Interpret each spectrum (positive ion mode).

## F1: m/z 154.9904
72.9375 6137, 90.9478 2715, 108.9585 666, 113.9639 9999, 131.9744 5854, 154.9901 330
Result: Likely inorganic or metal-containing ion. Confidence 0.80. Retention 205 s.

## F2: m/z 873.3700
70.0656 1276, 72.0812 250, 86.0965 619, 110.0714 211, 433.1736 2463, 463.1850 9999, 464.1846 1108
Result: Low-mass fragments fit 86.0965 C5H12N+, 70.0656 C4H8N+. Retention 218 s.

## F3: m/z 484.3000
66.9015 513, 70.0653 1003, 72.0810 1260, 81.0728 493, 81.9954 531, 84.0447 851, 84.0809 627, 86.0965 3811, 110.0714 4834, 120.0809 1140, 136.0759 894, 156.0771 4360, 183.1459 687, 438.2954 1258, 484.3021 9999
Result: Neutral losses: CH2O2 to 438.2954. Low-mass fragments fit 156.0771 C6H10N3O2+, 136.0759 C8H10NO+, 120.0809 C8H10N+, 110.0714 C5H8N3+, 86.0965 C5H12N+, 84.0809 C5H10N+, 84.0447 C4H6NO+, 72.0810 C4H10N+, 70.0653 C4H8N+. Possible markers: 136.0759 (tyrosine immonium), 120.0809 (phenylalanine immonium), 110.0714 (histidine immonium). Candidate ion formulas, none certain: C28H42N3O2S+ (score 0.43, explains 86%); C24H42N3O7+ (score 0.08, explains 82%). Retention 214 s.

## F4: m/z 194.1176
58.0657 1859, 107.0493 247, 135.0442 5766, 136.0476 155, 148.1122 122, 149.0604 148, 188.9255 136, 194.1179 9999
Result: Tentatively (4-carboxyphenyl)methyl-trimethylazanium, C[N+](C)(C)Cc1ccc(C(=O)O)cc1 or a related isomer (C11H16NO2, [M]+). Confidence 0.52. Retention 218 s.
Assigned peaks: 194.1179 = C11H16NO2+ (precursor); 135.0442 = C8H7O2+ loss of C3H9N; 107.0493 = C7H7O+ loss of C4H9NO; 58.0657 = C3H8N+
Possible structures for C11H16NO2 [M]+ (probability): 0.35 (4-carboxyphenyl)methyl-trimethylazanium, C[N+](C)(C)Cc1ccc(C(=O)O)cc1; 0.06 (3-carboxyphenyl)methyl-trimethylazanium, C[N+](C)(C)Cc1cccc(C(=O)O)c1; 0.59 none of these

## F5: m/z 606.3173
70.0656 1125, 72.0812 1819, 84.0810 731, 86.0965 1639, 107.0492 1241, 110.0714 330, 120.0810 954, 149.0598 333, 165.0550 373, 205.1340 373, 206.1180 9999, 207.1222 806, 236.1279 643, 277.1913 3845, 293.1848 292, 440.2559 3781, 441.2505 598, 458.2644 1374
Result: Low-mass fragments fit 120.0810 C8H10N+, 86.0965 C5H12N+, 84.0810 C5H10N+, 72.0812 C4H10N+, 70.0656 C4H8N+. Possible markers: 86.0965 (leucine or isoleucine immonium). Retention 217 s.

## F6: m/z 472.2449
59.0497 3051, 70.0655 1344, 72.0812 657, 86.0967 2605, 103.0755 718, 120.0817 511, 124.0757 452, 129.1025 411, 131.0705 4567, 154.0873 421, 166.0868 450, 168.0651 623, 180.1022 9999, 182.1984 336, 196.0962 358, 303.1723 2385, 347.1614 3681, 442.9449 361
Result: Tentative composition C25H34N3O6+. This ion alone may not settle the call. Confidence 0.53. Retention 224 s.
Assigned peaks: 347.1614 = C18H23N2O5+; 303.1723 = C17H23N2O3+; 180.1022 = C10H14NO2+; 168.0651 = C8H10NO3+; 166.0868 = C9H12NO2+; 154.0873 = C8H12NO2+; 131.0705 = C6H11O3+; 129.1025 = C6H13N2O+; 124.0757 = C7H10NO+; 120.0817 = C8H10N+; 103.0755 = C5H11O2+; 86.0967 = C5H12N+; 72.0812 = C4H10N+; 70.0655 = C4H8N+; 59.0497 = C3H7O+

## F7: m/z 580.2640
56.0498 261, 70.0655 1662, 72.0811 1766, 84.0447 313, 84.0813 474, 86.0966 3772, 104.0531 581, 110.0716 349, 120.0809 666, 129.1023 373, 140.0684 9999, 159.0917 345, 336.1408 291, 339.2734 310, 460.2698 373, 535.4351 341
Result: Low-mass fragments fit 120.0809 C8H10N+, 86.0966 C5H12N+, 72.0811 C4H10N+, 70.0655 C4H8N+. Possible markers: 86.0966 (leucine or isoleucine immonium), 70.0655 (proline immonium). Retention 210 s.

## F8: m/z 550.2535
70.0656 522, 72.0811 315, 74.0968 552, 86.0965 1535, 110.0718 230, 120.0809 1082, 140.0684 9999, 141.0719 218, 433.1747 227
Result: Low-mass fragments fit 120.0809 C8H10N+, 86.0965 C5H12N+, 74.0968 C4H12N+, 70.0656 C4H8N+. Possible markers: 86.0965 (leucine or isoleucine immonium). Candidate ion formulas, none certain: C28H37N3NaO7+ (score 0.09, explains 89%). Retention 213 s.

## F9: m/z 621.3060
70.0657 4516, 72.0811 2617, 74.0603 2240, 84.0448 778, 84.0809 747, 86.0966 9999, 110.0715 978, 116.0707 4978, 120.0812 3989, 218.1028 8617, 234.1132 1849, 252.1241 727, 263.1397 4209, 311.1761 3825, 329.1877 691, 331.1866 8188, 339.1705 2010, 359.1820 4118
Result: Low-mass fragments fit 120.0812 C8H10N+, 116.0707 C5H10NO2+, 110.0715 C5H8N3+, 86.0966 C5H12N+, 84.0809 C5H10N+, 84.0448 C4H6NO+, 74.0603 C3H8NO+, 72.0811 C4H10N+, 70.0657 C4H8N+. Possible markers: 120.0812 (phenylalanine immonium), 86.0966 (leucine or isoleucine immonium), 70.0657 (proline immonium). Retention 208 s.

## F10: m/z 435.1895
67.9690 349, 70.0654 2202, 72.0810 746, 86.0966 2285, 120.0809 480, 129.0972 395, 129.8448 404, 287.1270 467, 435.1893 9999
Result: Low-mass fragments fit 120.0809 C8H10N+, 86.0966 C5H12N+, 72.0810 C4H10N+, 70.0654 C4H8N+. Possible markers: 120.0809 (phenylalanine immonium), 86.0966 (leucine or isoleucine immonium), 70.0654 (proline immonium). Retention 209 s.

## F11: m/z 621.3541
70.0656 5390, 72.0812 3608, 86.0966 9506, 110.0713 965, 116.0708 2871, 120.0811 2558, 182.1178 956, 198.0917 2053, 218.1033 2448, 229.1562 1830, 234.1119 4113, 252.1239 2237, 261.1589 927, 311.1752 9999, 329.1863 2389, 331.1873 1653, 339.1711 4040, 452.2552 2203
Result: Low-mass fragments fit 120.0811 C8H10N+, 116.0708 C5H10NO2+, 110.0713 C5H8N3+, 86.0966 C5H12N+, 72.0812 C4H10N+, 70.0656 C4H8N+. Possible markers: 120.0811 (phenylalanine immonium), 86.0966 (leucine or isoleucine immonium), 70.0656 (proline immonium). Candidate ion formulas, none certain: C36H49N2O7+ (score 0.11, explains 97%). Retention 206 s.

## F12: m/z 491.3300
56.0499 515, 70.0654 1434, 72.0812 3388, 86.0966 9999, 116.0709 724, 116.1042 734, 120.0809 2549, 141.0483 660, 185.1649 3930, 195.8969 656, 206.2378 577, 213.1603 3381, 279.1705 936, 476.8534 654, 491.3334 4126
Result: Low-mass fragments fit 120.0809 C8H10N+, 116.0709 C5H10NO2+, 86.0966 C5H12N+, 72.0812 C4H10N+, 70.0654 C4H8N+, 56.0499 C3H6N+. Possible markers: 120.0809 (phenylalanine immonium), 86.0966 (leucine or isoleucine immonium). Candidate ion formulas, none certain: C28H47N2O3S+ (score 0.31, explains 82%). Retention 221 s.

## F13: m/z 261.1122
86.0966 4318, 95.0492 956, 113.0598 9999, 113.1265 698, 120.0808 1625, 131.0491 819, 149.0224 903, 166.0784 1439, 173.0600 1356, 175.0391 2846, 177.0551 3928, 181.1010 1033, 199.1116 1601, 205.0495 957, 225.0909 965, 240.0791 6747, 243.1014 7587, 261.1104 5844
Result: Neutral losses: H2O to 243.1014. Low-mass fragments fit 120.0808 C8H10N+, 113.0598 C6H9O2+, 95.0492 C6H7O+, 86.0966 C5H12N+. Possible markers: 120.0808 (phenylalanine immonium), 86.0966 (leucine or isoleucine immonium). Retention 208 s.

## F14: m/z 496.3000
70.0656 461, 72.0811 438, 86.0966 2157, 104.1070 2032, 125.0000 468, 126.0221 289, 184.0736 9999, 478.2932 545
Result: C23H47NO8P+; most likely C23H46NO8P as [M+H]+. No structure assigned. Likely class: Glycerophospholipids. Confidence 0.93. Retention 224 s.
Assigned peaks: 478.2932 = C23H45NO7P+ loss of H2O; 184.0736 = C5H15NO4P+; 125.0000 = C2H6O4P+; 104.1070 = C5H14NO+; 86.0966 = C5H12N+; 72.0811 = C4H10N+; 70.0656 = C4H8N+

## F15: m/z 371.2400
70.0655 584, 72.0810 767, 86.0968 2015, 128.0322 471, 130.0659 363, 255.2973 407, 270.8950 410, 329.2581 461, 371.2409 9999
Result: Low-mass fragments fit 130.0659 C9H8N+, 86.0968 C5H12N+, 72.0810 C4H10N+, 70.0655 C4H8N+. Possible markers: 130.0659 (indole methylene), 86.0968 (leucine or isoleucine immonium), 70.0655 (proline immonium). Retention 206 s.

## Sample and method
Source: Mus musculus
MS platform: Q Exactive
Method: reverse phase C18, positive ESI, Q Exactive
Extract: methanol-water (1:1)
Project: ABX 3D Mouse Plates 1-16
